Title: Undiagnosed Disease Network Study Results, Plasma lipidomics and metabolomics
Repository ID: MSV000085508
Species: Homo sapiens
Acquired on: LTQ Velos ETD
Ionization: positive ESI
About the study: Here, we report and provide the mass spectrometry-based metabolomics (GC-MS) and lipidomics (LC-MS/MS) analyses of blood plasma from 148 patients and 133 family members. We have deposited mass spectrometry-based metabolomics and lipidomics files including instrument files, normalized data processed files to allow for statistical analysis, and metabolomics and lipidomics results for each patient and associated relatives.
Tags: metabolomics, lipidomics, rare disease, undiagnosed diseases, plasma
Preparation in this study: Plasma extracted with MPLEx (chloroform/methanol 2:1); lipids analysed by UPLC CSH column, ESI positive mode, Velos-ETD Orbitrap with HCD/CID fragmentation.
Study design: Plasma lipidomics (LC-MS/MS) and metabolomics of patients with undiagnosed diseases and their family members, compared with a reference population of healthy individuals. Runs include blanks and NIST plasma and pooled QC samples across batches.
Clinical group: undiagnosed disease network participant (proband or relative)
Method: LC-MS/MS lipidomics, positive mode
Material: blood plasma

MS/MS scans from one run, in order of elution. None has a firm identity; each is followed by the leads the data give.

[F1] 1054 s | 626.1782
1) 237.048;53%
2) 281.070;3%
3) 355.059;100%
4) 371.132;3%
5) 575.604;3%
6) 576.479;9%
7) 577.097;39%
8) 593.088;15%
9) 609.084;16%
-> Reads as siloxane background ion. A better scan would help confirm this. (p = 0.93)

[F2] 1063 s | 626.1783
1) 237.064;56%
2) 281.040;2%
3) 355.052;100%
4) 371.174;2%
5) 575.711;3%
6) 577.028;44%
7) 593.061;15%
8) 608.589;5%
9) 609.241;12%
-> Reads as siloxane background ion. A better scan would help confirm this. (p = 0.93)

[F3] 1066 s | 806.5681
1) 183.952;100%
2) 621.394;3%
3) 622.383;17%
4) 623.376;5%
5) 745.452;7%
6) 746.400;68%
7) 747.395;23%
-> Tentative composition C46H81NO8P+. A better scan would help confirm this. Some main peaks are unassigned, so the spectrum may be mixed.
